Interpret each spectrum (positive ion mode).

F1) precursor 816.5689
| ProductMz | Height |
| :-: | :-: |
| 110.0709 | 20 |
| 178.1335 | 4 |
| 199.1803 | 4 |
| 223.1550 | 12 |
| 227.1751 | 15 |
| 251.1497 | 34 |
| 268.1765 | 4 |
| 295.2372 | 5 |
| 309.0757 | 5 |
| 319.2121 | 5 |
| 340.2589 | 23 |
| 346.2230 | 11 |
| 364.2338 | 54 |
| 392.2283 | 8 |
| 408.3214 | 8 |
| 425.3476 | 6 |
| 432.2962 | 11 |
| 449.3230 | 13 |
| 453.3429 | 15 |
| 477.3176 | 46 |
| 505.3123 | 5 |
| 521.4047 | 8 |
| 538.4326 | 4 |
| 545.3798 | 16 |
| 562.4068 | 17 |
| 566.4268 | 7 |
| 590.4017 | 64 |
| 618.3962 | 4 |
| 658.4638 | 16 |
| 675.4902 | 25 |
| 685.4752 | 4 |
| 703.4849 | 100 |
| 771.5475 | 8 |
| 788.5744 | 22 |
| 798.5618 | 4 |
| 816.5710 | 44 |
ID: Precursor loses CO to 788.5744. Low-mass fragments fit 110.0709 C5H8N3+. Possible markers: 110.0709 (histidine immonium). RT = 316 s

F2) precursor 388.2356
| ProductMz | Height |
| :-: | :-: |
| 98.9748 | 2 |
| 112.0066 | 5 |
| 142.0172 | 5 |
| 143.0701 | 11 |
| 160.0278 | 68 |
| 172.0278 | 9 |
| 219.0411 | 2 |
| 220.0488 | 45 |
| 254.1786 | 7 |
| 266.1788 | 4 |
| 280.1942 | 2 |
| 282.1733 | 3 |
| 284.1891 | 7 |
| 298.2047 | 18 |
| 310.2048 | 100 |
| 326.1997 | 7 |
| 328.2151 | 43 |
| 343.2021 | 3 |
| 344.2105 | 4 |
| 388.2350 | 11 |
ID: Precursor loses C2H4O2 to 328.2151. Low-mass fragments fit 143.0701 C7H11O3+. RT = 321 s

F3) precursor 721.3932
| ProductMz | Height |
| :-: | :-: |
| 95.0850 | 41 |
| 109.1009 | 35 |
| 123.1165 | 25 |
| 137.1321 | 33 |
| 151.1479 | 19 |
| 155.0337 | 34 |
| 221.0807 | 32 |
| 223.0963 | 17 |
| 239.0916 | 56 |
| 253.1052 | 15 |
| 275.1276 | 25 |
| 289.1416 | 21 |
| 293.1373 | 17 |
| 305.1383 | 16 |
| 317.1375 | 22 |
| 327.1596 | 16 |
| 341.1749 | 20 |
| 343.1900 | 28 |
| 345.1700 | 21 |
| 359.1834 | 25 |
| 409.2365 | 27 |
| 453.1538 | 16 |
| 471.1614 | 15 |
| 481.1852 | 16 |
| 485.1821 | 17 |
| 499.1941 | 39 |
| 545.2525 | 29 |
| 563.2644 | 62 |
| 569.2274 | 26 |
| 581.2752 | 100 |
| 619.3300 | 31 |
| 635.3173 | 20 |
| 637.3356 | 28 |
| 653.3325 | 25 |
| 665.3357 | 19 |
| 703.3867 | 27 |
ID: Tentative composition C43H53N4O6+. This scan alone may not settle the call. RT = 307 s.
Peaks: m/z 653.3325 C38H45N4O6+ (loss of C5H8); m/z 637.3356 C38H45N4O5+ (loss of C5H8O); m/z 619.3300 C40H45NO5+•; m/z 581.2752 C34H37N4O5+; m/z 563.2644 C34H35N4O4+; m/z 545.2525 C34H33N4O3+; m/z 481.1852 C28H25N4O4+; m/z 453.1538 C26H21N4O4+; m/z 359.1834 C21H27O5+; m/z 327.1596 C21H19N4+; m/z 317.1375 C18H21O5+; m/z 293.1373 C16H21O5+; m/z 253.1052 C11H15N3O4+•; m/z 223.0963 C12H15O4+; m/z 155.0337 C7H7O4+; m/z 151.1479 C11H19+; m/z 137.1321 C10H17+; m/z 123.1165 C9H15+; m/z 109.1009 C8H13+; m/z 95.0850 C7H11+

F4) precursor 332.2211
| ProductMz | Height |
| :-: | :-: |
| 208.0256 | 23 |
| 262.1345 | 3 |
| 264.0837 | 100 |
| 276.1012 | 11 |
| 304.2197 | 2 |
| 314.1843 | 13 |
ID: Tentative composition C20H30NO3+. Much of the strong signal is not assigned to this ion. RT = 305 s

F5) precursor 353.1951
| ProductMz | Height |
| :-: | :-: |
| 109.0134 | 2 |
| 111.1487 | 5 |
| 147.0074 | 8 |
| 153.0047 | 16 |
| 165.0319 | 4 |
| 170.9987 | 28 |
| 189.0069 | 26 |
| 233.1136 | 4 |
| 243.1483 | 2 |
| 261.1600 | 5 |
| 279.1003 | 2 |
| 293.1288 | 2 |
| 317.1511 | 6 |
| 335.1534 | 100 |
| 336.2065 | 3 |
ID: Ion formula C19H29O6+; adduct and structure open. This scan alone may not settle the call. Much of the strong signal is not assigned to this ion. RT = 319 s

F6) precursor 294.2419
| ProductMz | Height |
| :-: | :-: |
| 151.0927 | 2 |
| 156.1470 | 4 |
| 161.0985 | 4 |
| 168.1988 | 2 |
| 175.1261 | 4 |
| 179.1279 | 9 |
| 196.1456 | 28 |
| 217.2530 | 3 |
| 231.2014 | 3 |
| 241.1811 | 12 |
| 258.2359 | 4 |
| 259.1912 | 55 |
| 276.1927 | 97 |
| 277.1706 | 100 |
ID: Ion formula C18H32NO2+; adduct and structure open. This scan alone may not settle the call. Much of the strong signal is not assigned to this ion. RT = 310 s

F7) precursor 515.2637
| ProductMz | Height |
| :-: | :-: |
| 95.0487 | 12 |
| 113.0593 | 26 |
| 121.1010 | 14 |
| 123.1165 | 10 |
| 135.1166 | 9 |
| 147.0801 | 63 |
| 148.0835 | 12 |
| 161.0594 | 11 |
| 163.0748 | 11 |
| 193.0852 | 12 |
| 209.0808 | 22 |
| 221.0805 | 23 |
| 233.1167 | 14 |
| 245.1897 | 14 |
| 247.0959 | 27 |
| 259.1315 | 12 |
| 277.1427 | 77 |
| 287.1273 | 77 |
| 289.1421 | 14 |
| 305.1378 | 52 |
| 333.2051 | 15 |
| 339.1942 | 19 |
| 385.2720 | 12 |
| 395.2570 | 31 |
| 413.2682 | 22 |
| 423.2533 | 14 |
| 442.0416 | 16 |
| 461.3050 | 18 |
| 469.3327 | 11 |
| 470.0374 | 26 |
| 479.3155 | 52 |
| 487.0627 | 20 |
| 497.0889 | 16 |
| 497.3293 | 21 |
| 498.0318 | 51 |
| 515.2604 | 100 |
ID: Low-mass fragments fit 135.1166 C10H15+, 123.1165 C9H15+, 121.1010 C9H13+, 113.0593 C6H9O2+, 95.0487 C6H7O+. RT = 303 s

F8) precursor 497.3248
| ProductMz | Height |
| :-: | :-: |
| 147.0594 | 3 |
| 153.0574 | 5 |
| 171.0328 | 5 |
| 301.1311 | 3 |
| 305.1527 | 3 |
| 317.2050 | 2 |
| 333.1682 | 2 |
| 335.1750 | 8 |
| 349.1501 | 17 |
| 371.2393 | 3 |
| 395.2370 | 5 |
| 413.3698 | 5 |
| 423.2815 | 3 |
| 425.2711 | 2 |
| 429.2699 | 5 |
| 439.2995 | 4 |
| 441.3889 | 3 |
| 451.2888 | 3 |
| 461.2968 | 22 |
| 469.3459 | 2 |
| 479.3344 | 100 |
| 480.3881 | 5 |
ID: Ion formula C31H45O5+; adduct and structure open. This scan alone may not settle the call. Much of the strong signal is not assigned to this ion. RT = 309 s

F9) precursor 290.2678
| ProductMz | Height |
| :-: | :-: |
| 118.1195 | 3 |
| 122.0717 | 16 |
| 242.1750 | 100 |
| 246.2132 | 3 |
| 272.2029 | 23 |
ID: Tentative composition C16H36NO3+. This scan alone may not settle the call. Much of the strong signal is not assigned to this ion. RT = 316 s

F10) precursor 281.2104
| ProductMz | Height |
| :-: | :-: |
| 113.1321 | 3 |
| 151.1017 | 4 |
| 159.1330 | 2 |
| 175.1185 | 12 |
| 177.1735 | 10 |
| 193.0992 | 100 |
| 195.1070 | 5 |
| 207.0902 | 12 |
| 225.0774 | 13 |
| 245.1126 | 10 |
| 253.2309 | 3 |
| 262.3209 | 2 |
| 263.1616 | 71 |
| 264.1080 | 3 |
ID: Ion formula C17H29O3+; adduct and structure open. This scan alone may not settle the call. Much of the strong signal is not assigned to this ion. RT = 301 s

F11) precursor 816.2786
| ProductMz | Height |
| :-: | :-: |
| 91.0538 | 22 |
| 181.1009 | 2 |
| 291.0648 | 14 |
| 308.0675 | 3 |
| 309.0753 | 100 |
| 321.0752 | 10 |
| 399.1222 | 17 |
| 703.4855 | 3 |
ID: Tentative composition C50H42NO10+. RT = 300 s.
Possible structures for C50H38O10 [M+NH4]+ (probability): O=C(Cc1ccccc1)Oc1c(OC(=O)Cc2ccccc2)c(-c2ccc(O)cc2)c(OC(=O)Cc2ccccc2)c(OC(=O)Cc2ccccc2)c1-c1ccc(O)cc1: 45%; not listed: 55%
Peaks: m/z 399.1222 C25H19O5+; m/z 321.0752 C19H13O5+; m/z 309.0753 C18H13O5+; m/z 291.0648 C18H11O4+; m/z 91.0538 C7H7+

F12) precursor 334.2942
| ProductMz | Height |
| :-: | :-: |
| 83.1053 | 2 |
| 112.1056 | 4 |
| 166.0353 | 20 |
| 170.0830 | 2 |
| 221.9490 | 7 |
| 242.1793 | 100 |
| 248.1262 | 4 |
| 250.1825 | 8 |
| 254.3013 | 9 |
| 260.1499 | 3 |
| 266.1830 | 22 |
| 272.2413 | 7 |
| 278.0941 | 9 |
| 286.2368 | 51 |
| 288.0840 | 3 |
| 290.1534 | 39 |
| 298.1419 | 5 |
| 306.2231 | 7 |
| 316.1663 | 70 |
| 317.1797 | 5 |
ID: Tentative composition C18H40NO4+. Much of the strong signal is not assigned to this ion. RT = 310 s

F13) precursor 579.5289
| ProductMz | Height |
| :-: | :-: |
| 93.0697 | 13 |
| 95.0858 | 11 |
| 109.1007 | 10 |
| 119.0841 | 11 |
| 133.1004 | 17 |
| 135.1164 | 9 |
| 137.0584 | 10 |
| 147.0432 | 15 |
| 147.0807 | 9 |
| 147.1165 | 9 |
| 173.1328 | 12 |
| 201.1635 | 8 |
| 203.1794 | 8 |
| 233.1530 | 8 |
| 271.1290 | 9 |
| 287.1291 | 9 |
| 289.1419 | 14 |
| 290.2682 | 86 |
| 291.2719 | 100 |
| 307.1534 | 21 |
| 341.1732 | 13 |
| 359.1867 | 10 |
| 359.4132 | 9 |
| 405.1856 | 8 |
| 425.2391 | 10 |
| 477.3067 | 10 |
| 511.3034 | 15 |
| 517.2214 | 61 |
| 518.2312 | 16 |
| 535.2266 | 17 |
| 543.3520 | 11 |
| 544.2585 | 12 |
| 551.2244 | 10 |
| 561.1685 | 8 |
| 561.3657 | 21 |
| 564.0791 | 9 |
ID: The ion at 290.2682 would be the monomer if this is a proton-bound dimer. Low-mass fragments fit 147.1165 C11H15+, 135.1164 C10H15+, 133.1004 C10H13+, 109.1007 C8H13+, 95.0858 C7H11+, 93.0697 C7H9+. RT = 320 s

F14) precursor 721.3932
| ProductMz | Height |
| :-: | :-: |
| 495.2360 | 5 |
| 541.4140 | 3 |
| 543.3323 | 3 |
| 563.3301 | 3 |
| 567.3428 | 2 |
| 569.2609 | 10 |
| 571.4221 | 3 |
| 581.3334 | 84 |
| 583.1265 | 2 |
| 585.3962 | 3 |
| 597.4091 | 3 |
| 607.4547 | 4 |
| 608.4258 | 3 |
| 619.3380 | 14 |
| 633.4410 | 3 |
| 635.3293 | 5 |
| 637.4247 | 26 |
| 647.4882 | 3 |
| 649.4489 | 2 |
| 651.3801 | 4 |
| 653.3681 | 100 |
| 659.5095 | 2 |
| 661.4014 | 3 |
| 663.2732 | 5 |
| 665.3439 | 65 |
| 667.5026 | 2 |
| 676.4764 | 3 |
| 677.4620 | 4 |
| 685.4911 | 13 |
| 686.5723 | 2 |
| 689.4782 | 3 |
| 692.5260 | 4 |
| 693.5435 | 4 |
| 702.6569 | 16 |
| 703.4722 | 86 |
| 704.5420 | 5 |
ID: Tentative composition C43H53N4O6+. This scan alone may not settle the call. RT = 307 s.
Peaks: m/z 665.3439 C40H47N3O6+•; m/z 653.3681 C39H49N4O5+ (loss of C4H4O); m/z 651.3801 C41H51N2O5+ (loss of C2H2N2O); m/z 581.3334 C32H45N4O6+

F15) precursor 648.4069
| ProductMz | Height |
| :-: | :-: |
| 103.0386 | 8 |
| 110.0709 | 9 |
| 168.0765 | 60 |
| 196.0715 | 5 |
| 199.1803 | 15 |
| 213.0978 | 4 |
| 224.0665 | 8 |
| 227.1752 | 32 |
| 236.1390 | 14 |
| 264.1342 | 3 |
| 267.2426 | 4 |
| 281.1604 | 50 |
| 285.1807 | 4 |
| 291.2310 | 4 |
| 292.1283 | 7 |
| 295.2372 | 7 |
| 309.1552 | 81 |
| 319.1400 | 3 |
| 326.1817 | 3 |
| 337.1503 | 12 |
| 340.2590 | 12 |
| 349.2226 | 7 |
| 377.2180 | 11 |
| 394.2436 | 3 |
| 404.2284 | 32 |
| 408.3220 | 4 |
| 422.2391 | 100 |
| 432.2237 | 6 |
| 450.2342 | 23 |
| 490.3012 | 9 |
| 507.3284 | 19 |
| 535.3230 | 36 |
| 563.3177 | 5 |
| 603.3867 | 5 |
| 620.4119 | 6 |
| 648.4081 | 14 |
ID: Tentative composition C32H54N7O7+. RT = 299 s.
Peaks: m/z 648.4081 C32H54N7O7+ (precursor); m/z 620.4119 C31H54N7O6+ (loss of CO); m/z 603.3867 C31H51N6O6+ (loss of CH3NO); m/z 563.3177 C27H43N6O7+ (loss of C5H11N); m/z 535.3230 C26H43N6O6+; m/z 507.3284 C25H43N6O5+; m/z 490.3012 C25H40N5O5+; m/z 450.2342 C21H32N5O6+; m/z 432.2237 C21H30N5O5+; m/z 422.2391 C20H32N5O5+; m/z 408.3220 C23H42N3O3+; m/z 404.2284 C20H30N5O4+; m/z 377.2180 C19H29N4O4+; m/z 340.2590 C18H34N3O3+; m/z 337.1503 C15H21N4O5+; m/z 309.1552 C14H21N4O4+; m/z 295.2372 C17H31N2O2+; m/z 292.1283 C14H18N3O4+; m/z 281.1604 C13H21N4O3+; m/z 267.2426 C16H31N2O+; m/z 236.1390 C12H18N3O2+; m/z 227.1752 C12H23N2O2+; m/z 199.1803 C11H23N2O+; m/z 196.0715 C8H10N3O3+; m/z 168.0765 C7H10N3O2+; m/z 110.0709 C5H8N3+; m/z 103.0386 C4H7O3+

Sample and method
Source given for the study: soil microbial community
Mass spectrometer: LTQ Orbitrap Velos Pro
Preparation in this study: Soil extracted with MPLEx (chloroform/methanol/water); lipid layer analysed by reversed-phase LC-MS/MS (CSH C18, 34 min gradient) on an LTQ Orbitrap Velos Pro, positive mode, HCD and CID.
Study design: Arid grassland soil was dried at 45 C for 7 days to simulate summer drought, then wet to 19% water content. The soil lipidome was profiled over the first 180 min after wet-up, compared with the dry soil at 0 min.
Time: 180 min after wet-up
Method: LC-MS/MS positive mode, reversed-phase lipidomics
Material: arid grassland soil
Treatment: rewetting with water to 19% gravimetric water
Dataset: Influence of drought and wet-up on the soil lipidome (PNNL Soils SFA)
